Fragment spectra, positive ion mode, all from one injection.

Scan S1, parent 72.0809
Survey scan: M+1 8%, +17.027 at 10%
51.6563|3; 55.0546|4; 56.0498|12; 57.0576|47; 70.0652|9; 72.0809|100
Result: The ion is C4H10N+. May be an in-source fragment. Observed at 361 s. CE 53.
Assigned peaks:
  55.0546: C4H7+
  56.0498: C3H6N+
  72.0809: C4H10N+ precursor

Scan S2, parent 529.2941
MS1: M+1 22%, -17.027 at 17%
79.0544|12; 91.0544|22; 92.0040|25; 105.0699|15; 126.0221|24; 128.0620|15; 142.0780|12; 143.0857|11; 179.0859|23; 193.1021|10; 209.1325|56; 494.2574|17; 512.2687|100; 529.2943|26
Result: Ion formula probably C26H45N2O7S+. Observed at 361 s. CE 53.
Assigned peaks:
  79.0544: C6H7+
  91.0544: C7H7+
  105.0699: C8H9+
  126.0221: C2H8NO3S+
  128.0620: C10H8+•
  142.0780: C11H10+•
  143.0857: C11H11+
  193.1021: C15H13+
  494.2574: C26H40NO6S+
  512.2687: C26H42NO7S+
  529.2943: C26H45N2O7S+ precursor

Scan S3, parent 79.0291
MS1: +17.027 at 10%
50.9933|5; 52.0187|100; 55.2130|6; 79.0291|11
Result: Ion C4H3N2+, likely [M+H]+ of C4H2N2; structure open. Observed at 363 s. CE 53.
Assigned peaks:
  52.0187: C3H2N+
  79.0291: C4H3N2+ precursor

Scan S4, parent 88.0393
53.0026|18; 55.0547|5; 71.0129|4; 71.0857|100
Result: The ion is C3H6NO2+. Some main peaks are unassigned, so the spectrum may be mixed. The spectrum may be mixed. Observed at 364 s. CE 53.

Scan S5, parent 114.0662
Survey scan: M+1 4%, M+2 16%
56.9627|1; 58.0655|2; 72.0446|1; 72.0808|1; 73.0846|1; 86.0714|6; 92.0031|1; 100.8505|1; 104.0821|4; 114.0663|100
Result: [M+H]+ of C4H7N3O; best candidate, uncertain: Creatinine, CN1CC(=O)NC1=N. Observed at 366 s. CE 53.
Structure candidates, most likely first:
  Creatinine, CN1CC(=O)NC1=N as [M+H]+ 57%
  Creatine, CN(CC(=O)O)C(=N)N as [M+H-H2O]+ 12%
  not listed 31%
Assigned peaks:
  58.0655: C3H8N+
  72.0446: C3H6NO+
  86.0714: C3H8N3+
  114.0663: C4H8N3O+ precursor

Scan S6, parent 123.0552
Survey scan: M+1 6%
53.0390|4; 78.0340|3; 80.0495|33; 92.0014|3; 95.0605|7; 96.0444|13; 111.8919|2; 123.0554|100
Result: [M+H]+ of C6H6N2O; probably Nicotinamide, NC(=O)c1cccnc1 or a near isomer. Likely class: Pyridines and derivatives. Observed at 366 s. CE 53.
Structure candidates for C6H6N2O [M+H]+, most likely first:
  Nicotinamide, NC(=O)c1cccnc1 45%
  not listed 55%
Assigned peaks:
  53.0390: C4H5+
  78.0340: C5H4N+
  80.0495: C5H6N+
  95.0605: C5H7N2+
  96.0444: C5H6NO+
  123.0554: C6H7N2O+ precursor

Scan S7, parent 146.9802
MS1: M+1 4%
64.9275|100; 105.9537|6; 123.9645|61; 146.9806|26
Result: Reads as inorganic or metal-containing ion. Observed at 367 s. CE 53.

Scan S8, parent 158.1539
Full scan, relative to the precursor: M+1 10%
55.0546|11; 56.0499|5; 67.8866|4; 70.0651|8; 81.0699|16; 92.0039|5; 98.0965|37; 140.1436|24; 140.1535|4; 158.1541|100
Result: [M+H]+ of C9H19NO; best candidate, uncertain: Pinidinol, CC(O)CC1CCCC(C)N1. Likely class: Piperidines. Observed at 367 s. CE 53.
Structure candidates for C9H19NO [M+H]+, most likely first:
  Pinidinol, CC(O)CC1CCCC(C)N1 67%
  1-(azepan-2-yl)propan-2-ol, CC(O)CC1CCCCCN1 4%
  1-[(2R,6R)-6-methylpiperidin-2-yl]propan-1-ol, CCC(O)C1CCCC(C)N1 4%
  not listed 25%
Assigned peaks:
  55.0546: C4H7+
  56.0499: C3H6N+
  70.0651: C4H8N+
  81.0699: C6H9+
  98.0965: C6H12N+
  140.1436: C9H18N+
  158.1541: C9H20NO+ precursor

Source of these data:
Mass spectrometer: Thermo Q Exactive Orbitrap
Study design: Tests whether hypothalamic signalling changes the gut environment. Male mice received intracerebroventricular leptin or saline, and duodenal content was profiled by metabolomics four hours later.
Sample metadata: run type: pooled QC; sample source: Quality Control; treatment group: Quality Control; material: Duodenum; chromatography: HILIC; Merck SeQuant ZIC-HILIC (150 x 2.1 mm, 5 µm)
Study: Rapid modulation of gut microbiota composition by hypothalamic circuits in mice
